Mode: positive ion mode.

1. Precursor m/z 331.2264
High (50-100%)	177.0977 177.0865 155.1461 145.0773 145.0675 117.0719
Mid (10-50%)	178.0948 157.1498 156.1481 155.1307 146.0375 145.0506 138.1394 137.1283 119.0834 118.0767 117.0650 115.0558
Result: Composition C21H31O3+; not identified further. A better scan would help confirm this. Some main peaks are unassigned, so the spectrum may be mixed. Retention time: 90 s. Energy setting: 20.

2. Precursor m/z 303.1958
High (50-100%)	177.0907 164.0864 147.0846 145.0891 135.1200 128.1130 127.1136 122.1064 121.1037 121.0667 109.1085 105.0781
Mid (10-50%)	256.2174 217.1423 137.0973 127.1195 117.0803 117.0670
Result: Best ion formula, uncertain: C19H27O3+. A better scan would help confirm this. Some main peaks are unassigned, so the spectrum may be mixed. Retention time: 90 s. Energy setting: 20.

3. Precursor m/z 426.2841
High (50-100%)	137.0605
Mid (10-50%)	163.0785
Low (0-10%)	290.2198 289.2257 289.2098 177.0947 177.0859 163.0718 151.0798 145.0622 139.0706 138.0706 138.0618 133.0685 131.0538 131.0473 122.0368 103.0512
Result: Best ion formula, uncertain: C23H40NO6+. A better scan would help confirm this. Retention time: 90 s. Energy setting: 20.
Annotated peaks: m/z 137.0605 C8H9O2+

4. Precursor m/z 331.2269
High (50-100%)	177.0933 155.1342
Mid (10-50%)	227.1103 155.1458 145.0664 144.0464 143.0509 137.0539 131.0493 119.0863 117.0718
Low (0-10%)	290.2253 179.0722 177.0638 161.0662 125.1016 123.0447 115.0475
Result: Composition C21H31O3+; not identified further. A better scan would help confirm this. Some main peaks are unassigned, so the spectrum may be mixed. Retention time: 90 s. Energy setting: 20.

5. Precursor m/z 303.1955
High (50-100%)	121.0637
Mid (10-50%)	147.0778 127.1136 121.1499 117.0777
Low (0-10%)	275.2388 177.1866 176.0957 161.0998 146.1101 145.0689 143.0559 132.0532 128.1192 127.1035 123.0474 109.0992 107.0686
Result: Best ion formula, uncertain: C19H27O3+. Retention time: 91 s. Energy setting: 20.
Annotated peaks: m/z 121.0637 C8H9O+

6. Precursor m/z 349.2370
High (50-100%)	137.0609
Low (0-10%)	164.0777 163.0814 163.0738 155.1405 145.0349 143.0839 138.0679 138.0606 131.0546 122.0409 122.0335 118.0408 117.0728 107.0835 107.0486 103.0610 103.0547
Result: Best ion formula, uncertain: C21H33O4+. Another ion of the same compound would help confirm this. Retention time: 91 s. Energy setting: 20.
Annotated peaks: m/z 137.0609 C8H9O2+; m/z 163.0738 C10H11O2+

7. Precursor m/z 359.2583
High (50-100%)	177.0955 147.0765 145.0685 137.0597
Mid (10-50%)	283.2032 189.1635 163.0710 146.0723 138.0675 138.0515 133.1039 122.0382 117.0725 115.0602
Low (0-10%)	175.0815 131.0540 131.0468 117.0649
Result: Best ion formula, uncertain: C23H35O3+. Some main peaks are unassigned, so the spectrum may be mixed. Retention time: 91 s. Energy setting: 20.

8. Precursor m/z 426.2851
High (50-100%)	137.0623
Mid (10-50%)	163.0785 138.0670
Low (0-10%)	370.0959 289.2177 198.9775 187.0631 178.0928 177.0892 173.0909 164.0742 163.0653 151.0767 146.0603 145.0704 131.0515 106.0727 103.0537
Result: Best ion formula, uncertain: C23H40NO6+. A better scan would help confirm this. Some main peaks are unassigned, so the spectrum may be mixed. Retention time: 91 s. Energy setting: 20.

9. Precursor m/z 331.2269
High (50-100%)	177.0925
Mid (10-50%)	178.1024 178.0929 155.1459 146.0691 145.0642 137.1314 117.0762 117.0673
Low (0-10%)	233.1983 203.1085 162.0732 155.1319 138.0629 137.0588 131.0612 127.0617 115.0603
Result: Best ion formula, uncertain: C21H31O3+. Retention time: 91 s. Energy setting: 20.
Annotated peaks: m/z 137.0588 C8H9O2+; m/z 137.1314 C10H17+; m/z 145.0642 C10H9O+; m/z 177.0925 C11H13O2+; m/z 203.1085 C13H15O2+

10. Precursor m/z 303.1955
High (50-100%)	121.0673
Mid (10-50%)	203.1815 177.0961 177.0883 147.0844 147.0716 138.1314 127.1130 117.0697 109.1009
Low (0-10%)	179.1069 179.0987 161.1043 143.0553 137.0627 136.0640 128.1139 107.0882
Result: Best ion formula, uncertain: C19H27O3+. Some main peaks are unassigned, so the spectrum may be mixed. Retention time: 91 s. Energy setting: 20.

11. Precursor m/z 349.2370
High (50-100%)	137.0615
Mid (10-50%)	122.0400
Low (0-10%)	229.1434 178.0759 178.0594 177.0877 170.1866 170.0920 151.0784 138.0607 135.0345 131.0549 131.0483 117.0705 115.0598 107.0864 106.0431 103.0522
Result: Best ion formula, uncertain: C21H33O4+. Another ion of the same compound would help confirm this. Some main peaks are unassigned, so the spectrum may be mixed. Retention time: 91 s. Energy setting: 20.

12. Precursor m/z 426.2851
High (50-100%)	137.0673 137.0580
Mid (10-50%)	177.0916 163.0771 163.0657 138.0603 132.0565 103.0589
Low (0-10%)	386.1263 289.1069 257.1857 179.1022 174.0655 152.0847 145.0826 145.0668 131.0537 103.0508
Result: Best ion formula, uncertain: C23H40NO6+. A better scan would help confirm this. Some main peaks are unassigned, so the spectrum may be mixed. Retention time: 92 s. Energy setting: 20.

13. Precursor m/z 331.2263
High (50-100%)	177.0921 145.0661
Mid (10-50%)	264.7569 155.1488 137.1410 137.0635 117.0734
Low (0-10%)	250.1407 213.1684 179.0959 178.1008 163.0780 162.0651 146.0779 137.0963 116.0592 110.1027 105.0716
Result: Composition C21H31O3+; not identified further. A better scan would help confirm this. Retention time: 92 s. Energy setting: 20.
Chance of each structure for C21H32O4 [M+H-H2O]+: 5-hydroxy-1-(4-hydroxy-3-methoxyphenyl)tetradec-8-en-3-one, CCCCCC=CCCC(O)CC(=O)CCc1ccc(O)c(OC)c1: 12%; other: 88%
Annotated peaks: m/z 137.0963 C9H13O+; m/z 145.0661 C10H9O+; m/z 177.0921 C11H13O2+

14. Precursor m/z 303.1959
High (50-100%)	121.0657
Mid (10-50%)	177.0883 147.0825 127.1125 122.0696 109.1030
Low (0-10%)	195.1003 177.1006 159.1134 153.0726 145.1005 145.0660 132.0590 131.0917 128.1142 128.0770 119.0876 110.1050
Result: Best ion formula, uncertain: C19H27O3+. Retention time: 92 s. Energy setting: 20.
Annotated peaks: m/z 121.0657 C8H9O+; m/z 127.1125 C8H15O+; m/z 145.0660 C10H9O+

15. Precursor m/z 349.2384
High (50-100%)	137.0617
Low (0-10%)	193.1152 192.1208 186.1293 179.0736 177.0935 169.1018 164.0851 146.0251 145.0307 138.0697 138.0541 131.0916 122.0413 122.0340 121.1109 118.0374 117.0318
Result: Best ion formula, uncertain: C21H33O4+. Another ion of the same compound would help confirm this. Some main peaks are unassigned, so the spectrum may be mixed. Retention time: 93 s. Energy setting: 20.

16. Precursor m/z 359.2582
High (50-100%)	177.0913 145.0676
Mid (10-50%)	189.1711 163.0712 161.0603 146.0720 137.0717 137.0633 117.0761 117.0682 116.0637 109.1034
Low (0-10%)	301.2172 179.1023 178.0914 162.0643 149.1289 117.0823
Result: Best ion formula, uncertain: C23H35O3+. Some main peaks are unassigned, so the spectrum may be mixed. Retention time: 93 s. Energy setting: 20.

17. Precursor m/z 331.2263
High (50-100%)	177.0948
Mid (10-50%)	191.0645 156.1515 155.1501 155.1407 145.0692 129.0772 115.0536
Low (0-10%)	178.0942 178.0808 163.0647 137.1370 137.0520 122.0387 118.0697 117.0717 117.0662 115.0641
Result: Best ion formula, uncertain: C21H31O3+. Some main peaks are unassigned, so the spectrum may be mixed. Retention time: 93 s. Energy setting: 20.

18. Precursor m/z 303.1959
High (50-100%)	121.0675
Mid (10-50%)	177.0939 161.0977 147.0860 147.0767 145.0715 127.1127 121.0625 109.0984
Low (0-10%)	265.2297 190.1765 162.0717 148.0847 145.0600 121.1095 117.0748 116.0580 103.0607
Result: Best ion formula, uncertain: C19H27O3+. A better scan would help confirm this. Some main peaks are unassigned, so the spectrum may be mixed. Retention time: 93 s. Energy setting: 20.

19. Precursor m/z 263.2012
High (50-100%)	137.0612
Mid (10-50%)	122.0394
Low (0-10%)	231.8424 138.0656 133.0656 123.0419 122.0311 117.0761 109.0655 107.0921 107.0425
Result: Best ion formula, uncertain: C17H27O2+. Retention time: 93 s. Energy setting: 20.
Chance of each structure: 4-(3-hydroxydecyl)-2-methoxyphenol, CCCCCCCC(O)CCc1ccc(O)c(OC)c1 as [M+H-H2O]+: 14%; 4-[(E)-dec-3-enyl]-2-methoxyphenol, CCCCCCC=CCCc1ccc(O)c(OC)c1 as [M+H]+: 14%; other: 72%
Annotated peaks: m/z 137.0612 C8H9O2+

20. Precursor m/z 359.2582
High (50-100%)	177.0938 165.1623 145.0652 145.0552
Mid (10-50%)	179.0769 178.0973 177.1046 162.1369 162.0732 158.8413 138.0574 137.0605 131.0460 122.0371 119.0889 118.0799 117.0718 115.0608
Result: Best ion formula, uncertain: C23H35O3+. Some main peaks are unassigned, so the spectrum may be mixed. Retention time: 94 s. Energy setting: 20.

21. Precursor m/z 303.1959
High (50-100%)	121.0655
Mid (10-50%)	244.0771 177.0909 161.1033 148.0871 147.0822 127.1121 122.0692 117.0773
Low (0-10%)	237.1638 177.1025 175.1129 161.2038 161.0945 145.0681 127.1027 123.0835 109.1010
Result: Best ion formula, uncertain: C19H27O3+. Retention time: 94 s. Energy setting: 20.
Chance of each structure for C19H26O3 [M+H]+: 11alpha,17beta-Dihydroxy-1,4-androstadien-3-one, CC12C=CC(=O)C=C1CCC1C2C(O)CC2(C)C(O)CCC12: 6%; COc1ccc2c(c1)C1(C)CCCC(C)(COC=O)C1CC2: 5%; other: 89%
Annotated peaks: m/z 121.0655 C8H9O+; m/z 127.1121 C8H15O+; m/z 175.1129 C12H15O+; m/z 177.0909 C11H13O2+; m/z 237.1638 C18H21+

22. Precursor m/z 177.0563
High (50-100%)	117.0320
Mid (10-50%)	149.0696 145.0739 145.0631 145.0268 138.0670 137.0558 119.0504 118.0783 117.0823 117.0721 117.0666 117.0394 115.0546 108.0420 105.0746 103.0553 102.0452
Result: Neutral losses: C2H2O3 to 103.0553. By mass alone: 115.0546 C9H7+. Retention time: 94 s. Energy setting: 20.

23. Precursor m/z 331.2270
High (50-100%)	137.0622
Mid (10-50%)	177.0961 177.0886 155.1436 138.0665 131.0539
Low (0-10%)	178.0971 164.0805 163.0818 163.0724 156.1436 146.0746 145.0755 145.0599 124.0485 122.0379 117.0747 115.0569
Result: Best ion formula, uncertain: C21H31O3+. A better scan would help confirm this. Some main peaks are unassigned, so the spectrum may be mixed. Retention time: 95 s. Energy setting: 20.

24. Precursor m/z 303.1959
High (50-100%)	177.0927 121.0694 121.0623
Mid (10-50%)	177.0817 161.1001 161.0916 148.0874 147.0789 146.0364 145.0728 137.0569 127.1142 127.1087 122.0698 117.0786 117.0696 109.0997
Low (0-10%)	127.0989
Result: Best ion formula, uncertain: C19H27O3+. Some main peaks are unassigned, so the spectrum may be mixed. Retention time: 95 s. Energy setting: 20.

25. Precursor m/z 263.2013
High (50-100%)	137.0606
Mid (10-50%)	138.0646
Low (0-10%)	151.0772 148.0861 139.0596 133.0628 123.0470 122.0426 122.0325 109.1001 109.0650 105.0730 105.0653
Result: Best ion formula, uncertain: C17H27O2+. Retention time: 95 s. Energy setting: 20.
Chance of each structure: 4-(3-hydroxydecyl)-2-methoxyphenol, CCCCCCCC(O)CCc1ccc(O)c(OC)c1 as [M+H-H2O]+: 14%; 4-[(E)-dec-3-enyl]-2-methoxyphenol, CCCCCCC=CCCc1ccc(O)c(OC)c1 as [M+H]+: 14%; other: 72%
Annotated peaks: m/z 137.0606 C8H9O2+

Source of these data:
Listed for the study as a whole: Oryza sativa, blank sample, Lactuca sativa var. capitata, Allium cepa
Acquired on: Waters Xevo G2 Q-Tof
This injection: organism: Zingiber officinale; tissue: rhizome
Data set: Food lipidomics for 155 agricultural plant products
